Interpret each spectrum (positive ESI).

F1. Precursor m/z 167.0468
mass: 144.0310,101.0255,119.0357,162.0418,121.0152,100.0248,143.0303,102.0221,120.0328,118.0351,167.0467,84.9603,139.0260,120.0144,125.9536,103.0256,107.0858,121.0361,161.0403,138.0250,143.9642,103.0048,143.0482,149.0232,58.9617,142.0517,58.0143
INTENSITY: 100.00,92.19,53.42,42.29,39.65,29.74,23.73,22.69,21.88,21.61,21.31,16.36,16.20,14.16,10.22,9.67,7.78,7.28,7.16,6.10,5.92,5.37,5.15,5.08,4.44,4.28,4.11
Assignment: Ion formula probably C5H12O4P+. This ion alone may not settle the call. Some main peaks are unassigned, so the spectrum may be mixed. The spectrum may be mixed. Eluted at 14.8 min. CE 35.

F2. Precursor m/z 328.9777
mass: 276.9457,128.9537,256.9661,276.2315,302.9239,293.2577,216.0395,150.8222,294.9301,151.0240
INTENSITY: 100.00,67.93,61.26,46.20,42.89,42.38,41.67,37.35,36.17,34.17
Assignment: Reads as inorganic or metal-containing ion. (p = 0.65). Eluted at 14.8 min. CE 35.

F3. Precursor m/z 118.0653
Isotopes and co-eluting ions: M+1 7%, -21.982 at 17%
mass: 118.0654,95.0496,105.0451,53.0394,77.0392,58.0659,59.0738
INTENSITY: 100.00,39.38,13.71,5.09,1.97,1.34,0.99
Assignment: Ion formula probably C8H8N+. Eluted at 14.8 min. CE 35.

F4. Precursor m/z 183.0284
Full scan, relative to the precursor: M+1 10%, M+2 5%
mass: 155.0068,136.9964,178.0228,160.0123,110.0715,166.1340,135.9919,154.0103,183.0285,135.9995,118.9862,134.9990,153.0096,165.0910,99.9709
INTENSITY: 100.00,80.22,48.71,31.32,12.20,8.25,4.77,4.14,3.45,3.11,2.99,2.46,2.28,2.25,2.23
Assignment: Unknown. Eluted at 14.8 min. CE 35.

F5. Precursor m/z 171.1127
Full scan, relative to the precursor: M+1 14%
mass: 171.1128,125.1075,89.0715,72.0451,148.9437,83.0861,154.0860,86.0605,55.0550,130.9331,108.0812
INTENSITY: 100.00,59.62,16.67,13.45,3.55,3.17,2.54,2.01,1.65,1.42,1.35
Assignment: C8H15N2O2+; most likely C8H14N2O2 as [M+H]+. No structure assigned. Likely class: Carboxylic acids and derivatives. (p = 0.84). Eluted at 14.8 min. CE 35.
Assigned peaks: 72.0451: C3H6NO+ (C5H9NO lost); 83.0861: C6H11+ (C2H4N2O2 lost); 89.0715: C3H9N2O+ (C5H6O lost); 125.1075: C7H13N2+ (CH2O2 lost); 154.0860: C8H12NO2+ (NH3 lost); 171.1128: C8H15N2O2+ (precursor)

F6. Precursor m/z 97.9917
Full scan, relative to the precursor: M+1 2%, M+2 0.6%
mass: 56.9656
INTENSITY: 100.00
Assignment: Reads as inorganic or metal-containing ion. A better scan would help confirm this. (p = 0.78). Eluted at 14.9 min. CE 35.

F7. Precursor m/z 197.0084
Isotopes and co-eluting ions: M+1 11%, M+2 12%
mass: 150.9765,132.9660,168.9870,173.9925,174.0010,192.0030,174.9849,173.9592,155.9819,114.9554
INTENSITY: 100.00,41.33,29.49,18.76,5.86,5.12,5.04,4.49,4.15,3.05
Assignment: Reads as inorganic or metal-containing ion. (p = 0.80). Eluted at 14.9 min. CE 35.

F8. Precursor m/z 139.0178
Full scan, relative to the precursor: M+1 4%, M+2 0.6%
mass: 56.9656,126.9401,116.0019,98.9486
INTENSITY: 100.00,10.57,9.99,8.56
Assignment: Reads as inorganic or metal-containing ion. (p = 0.65). Eluted at 14.9 min. CE 35.

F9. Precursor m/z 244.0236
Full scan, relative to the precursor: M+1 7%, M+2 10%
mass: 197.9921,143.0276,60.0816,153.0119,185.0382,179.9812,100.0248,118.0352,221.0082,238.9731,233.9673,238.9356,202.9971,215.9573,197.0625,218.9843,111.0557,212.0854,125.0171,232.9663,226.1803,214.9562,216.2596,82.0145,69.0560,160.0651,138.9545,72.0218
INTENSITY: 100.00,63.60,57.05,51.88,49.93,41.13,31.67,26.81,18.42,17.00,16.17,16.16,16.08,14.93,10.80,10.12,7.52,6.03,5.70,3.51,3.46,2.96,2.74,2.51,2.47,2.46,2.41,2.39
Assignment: Likely iron adduct ion: FeC6H15NO4Na+. (p = 0.51). Eluted at 14.9 min. CE 35.

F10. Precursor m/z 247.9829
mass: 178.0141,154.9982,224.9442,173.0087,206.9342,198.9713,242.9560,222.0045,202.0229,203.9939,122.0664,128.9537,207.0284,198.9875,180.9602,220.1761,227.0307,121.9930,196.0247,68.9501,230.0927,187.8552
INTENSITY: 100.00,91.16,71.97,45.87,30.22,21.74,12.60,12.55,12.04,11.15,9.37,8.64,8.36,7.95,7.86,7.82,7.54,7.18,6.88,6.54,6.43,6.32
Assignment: By mass alone: 173.0087 C6H5O6+. The spectrum may be mixed. Eluted at 14.9 min. CE 35.

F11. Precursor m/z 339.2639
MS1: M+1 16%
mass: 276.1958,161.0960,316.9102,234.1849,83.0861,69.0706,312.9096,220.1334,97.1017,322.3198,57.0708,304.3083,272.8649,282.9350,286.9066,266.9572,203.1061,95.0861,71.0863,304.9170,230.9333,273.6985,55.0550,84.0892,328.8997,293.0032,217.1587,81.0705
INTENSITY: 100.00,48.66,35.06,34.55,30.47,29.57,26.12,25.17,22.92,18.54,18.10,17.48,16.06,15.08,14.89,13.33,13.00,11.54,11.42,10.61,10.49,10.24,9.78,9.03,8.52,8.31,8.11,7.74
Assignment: Ion formula probably C19H35N2O3+. (p = 0.56). Eluted at 14.9 min. CE 35.
Assigned peaks: 55.0550: C4H7+; 57.0708: C4H9+; 69.0706: C5H9+; 71.0863: C5H11+; 81.0705: C6H9+; 83.0861: C6H11+; 95.0861: C7H11+; 97.1017: C7H13+; 161.0960: C11H13O+; 234.1849: C15H24NO+; 276.1958: C17H26NO2+ (C2H9NO lost)

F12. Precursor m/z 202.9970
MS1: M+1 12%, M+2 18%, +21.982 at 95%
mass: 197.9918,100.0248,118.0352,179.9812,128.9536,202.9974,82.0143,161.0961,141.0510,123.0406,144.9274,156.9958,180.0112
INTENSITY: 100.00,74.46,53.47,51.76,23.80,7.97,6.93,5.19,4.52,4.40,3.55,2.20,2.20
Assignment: Likely magnesium adduct ion: MgC4H7N2O4S+. (p = 0.50). Eluted at 14.9 min. CE 35.

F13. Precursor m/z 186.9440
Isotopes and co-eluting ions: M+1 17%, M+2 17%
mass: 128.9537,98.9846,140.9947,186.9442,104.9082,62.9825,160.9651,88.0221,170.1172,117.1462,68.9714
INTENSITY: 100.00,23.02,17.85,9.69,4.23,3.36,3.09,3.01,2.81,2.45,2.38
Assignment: Reads as inorganic or metal-containing ion. (p = 0.80). Eluted at 15.0 min. CE 35.

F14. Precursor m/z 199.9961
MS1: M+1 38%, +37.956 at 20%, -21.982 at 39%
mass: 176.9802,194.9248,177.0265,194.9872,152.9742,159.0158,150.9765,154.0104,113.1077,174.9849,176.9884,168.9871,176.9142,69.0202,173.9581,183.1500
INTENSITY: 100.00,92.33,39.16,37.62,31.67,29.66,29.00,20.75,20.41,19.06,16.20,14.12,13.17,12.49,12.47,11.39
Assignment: Reads as inorganic or metal-containing ion. (p = 0.65). Eluted at 15.0 min. CE 35.

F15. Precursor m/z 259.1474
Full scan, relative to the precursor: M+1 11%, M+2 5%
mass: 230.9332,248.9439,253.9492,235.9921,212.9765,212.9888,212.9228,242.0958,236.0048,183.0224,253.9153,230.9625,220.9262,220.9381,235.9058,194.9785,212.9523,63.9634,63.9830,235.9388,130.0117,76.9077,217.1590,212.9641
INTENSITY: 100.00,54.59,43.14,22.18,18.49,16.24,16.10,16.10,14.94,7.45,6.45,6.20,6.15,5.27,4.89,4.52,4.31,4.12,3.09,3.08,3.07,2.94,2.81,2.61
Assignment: Reads as inorganic or metal-containing ion. (p = 0.80). Eluted at 15.0 min. CE 35.

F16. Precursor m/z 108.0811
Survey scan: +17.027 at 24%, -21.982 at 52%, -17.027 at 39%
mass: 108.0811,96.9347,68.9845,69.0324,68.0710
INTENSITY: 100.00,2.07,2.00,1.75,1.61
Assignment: Ion formula probably C7H10N+. May be an in-source fragment. Eluted at 15.0 min. CE 35.

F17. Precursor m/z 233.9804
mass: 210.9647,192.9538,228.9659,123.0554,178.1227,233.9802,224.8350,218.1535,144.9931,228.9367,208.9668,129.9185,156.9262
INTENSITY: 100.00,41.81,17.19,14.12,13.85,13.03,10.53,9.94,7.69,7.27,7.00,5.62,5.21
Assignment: Reads as inorganic or metal-containing ion. (p = 0.80) The spectrum may be mixed. Eluted at 15.0 min. CE 35.

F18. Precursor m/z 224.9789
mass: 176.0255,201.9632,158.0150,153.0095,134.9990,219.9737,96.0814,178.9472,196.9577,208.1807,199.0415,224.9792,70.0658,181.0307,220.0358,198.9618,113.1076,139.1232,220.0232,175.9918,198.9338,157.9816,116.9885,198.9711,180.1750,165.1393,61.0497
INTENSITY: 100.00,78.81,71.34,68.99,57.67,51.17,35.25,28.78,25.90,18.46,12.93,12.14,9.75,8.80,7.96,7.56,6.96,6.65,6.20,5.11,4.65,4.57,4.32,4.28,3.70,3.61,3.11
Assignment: No confident match or formula. The spectrum may be mixed. Eluted at 15.0 min. CE 35.

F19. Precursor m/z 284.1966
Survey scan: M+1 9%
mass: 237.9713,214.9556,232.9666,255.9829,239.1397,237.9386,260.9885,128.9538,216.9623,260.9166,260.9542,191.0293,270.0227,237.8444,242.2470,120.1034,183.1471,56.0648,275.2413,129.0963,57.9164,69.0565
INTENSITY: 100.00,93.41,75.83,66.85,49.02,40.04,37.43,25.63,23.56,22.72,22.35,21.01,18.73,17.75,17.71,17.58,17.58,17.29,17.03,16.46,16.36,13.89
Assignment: Reads as inorganic or metal-containing ion. (p = 0.80). Eluted at 15.0 min. CE 35.

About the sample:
MS platform: Q Exactive
Preparation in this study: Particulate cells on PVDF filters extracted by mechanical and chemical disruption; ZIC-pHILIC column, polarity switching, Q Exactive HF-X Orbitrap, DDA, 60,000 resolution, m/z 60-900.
This injection: material: standard mix of compounds in water; run type: standard; method: HILIC positive mode DDA; sample source: Standards; chromatography: HILIC; SeQuant ZIC- pHILIC (150 x 2.1mm,5um)
Title: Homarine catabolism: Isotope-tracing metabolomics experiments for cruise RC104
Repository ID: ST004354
